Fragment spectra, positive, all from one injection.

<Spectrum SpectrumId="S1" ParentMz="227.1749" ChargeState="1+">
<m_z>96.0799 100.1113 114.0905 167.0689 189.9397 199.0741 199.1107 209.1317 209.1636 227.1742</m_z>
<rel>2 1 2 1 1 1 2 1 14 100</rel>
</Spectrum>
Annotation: The ion is C12H23N2O2+. A better scan would help confirm this. Confidence 0.97. Retention time: 958 s.
Peaks: m/z 96.0799 C6H10N+ (C6H13NO2 lost); m/z 100.1113 C6H14N+ (C6H9NO2 lost); m/z 114.0905 C6H12NO+ (C6H11NO lost); m/z 209.1636 C12H21N2O+ (H2O lost); m/z 227.1742 C12H23N2O2+ (precursor)

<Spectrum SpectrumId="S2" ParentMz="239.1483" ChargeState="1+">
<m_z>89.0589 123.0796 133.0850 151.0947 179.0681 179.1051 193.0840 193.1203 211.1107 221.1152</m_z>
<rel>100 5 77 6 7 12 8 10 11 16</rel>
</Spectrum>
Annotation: Tentative formulas, best first: C10H23O6+, score 0.48. Low-mass fragments fit 133.0850 C6H13O3+, 89.0589 C4H9O2+. Often a marker: 133.0850 (polyethylene glycol unit), 89.0589 (polyethylene glycol unit); isomers are possible. Retention time: 949 s.

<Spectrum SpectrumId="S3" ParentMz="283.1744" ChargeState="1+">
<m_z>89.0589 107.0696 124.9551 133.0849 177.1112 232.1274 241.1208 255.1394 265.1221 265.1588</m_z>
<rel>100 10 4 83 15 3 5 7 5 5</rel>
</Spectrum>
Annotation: Likely Hexaethylene glycol, OCCOCCOCCOCCOCCOCCO or a close isomer (C12H26O7, [M+H]+). Confidence 0.80. Retention time: 953 s.
Chance of each structure for C12H26O7 [M+H]+: Hexaethylene glycol, OCCOCCOCCOCCOCCOCCO 0.41; not listed 0.59
Peaks: m/z 89.0589 C4H9O2+ (C8H18O5 lost); m/z 107.0696 C4H11O3+ (C8H16O4 lost); m/z 133.0849 C6H13O3+ (C6H14O4 lost); m/z 177.1112 C8H17O4+ (C4H10O3 lost)

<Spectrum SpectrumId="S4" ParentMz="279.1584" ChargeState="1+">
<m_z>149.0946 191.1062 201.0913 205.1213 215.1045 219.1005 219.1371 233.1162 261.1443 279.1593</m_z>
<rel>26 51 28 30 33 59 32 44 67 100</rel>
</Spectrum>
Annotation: Likely formula C16H22O4 ([M+H]+, ion C16H23O4+). Confidence 0.84. Retention time: 955 s.
Chance of each structure for C16H22O4 [M+H]+: Mochiquinone, CC(C)=CCCC(C)C1=C(O)C(=O)C(C)=C(CO)C1=O 0.06; CCCC1=C(C)C(=O)C(C(C)(C)CC(=O)O)=C(C)C1=O 0.05; not listed 0.89
Peaks: m/z 149.0946 C10H13O+ (C6H10O3 lost); m/z 191.1062 C12H15O2+ (C4H8O2 lost); m/z 205.1213 C13H17O2+ (C3H6O2 lost); m/z 215.1045 C14H15O2+ (C2H8O2 lost); m/z 219.1005 C13H15O3+ (C3H8O lost); m/z 219.1371 C14H19O2+ (C2H4O2 lost); m/z 233.1162 C14H17O3+ (C2H6O lost); m/z 279.1593 C16H23O4+ (precursor)

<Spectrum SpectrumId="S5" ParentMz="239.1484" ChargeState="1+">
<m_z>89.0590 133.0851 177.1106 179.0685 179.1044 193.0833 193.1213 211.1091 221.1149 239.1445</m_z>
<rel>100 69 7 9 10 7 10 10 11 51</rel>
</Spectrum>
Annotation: Tentative formulas, best first: C10H23O6+, score 0.47. Low-mass fragments fit 133.0851 C6H13O3+, 89.0590 C4H9O2+. Often a marker: 133.0851 (polyethylene glycol unit), 89.0590 (polyethylene glycol unit); isomers are possible. Retention time: 951 s.

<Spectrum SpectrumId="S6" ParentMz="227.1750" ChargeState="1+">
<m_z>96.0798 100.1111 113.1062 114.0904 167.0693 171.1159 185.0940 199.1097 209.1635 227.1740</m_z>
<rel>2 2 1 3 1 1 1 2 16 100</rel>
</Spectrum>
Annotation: The ion is C12H23N2O2+. A better scan would help confirm this. Confidence 0.97. Retention time: 960 s.
Peaks: m/z 96.0798 C6H10N+ (C6H13NO2 lost); m/z 100.1111 C6H14N+ (C6H9NO2 lost); m/z 113.1062 C6H13N2+ (C6H10O2 lost); m/z 114.0904 C6H12NO+ (C6H11NO lost); m/z 209.1635 C12H21N2O+ (H2O lost); m/z 227.1740 C12H23N2O2+ (precursor)

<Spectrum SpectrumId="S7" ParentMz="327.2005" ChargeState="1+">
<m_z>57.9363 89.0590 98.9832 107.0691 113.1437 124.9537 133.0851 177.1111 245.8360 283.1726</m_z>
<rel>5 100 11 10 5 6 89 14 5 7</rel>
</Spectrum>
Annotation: Likely heptaethylene glycol, OCCOCCOCCOCCOCCOCCOCCO or a close isomer (C14H30O8, [M+H]+). Confidence 0.79. Retention time: 950 s.
Chance of each structure for C14H30O8 [M+H]+: heptaethylene glycol, OCCOCCOCCOCCOCCOCCOCCO 0.43; not listed 0.57
Peaks: m/z 89.0590 C4H9O2+; m/z 107.0691 C4H11O3+; m/z 133.0851 C6H13O3+ (C8H18O5 lost); m/z 177.1111 C8H17O4+ (C6H14O4 lost); m/z 283.1726 C12H27O7+ (C2H4O lost)

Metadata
Source given for the study: environmental samples
MS platform: LTQ Orbitrap Elite
This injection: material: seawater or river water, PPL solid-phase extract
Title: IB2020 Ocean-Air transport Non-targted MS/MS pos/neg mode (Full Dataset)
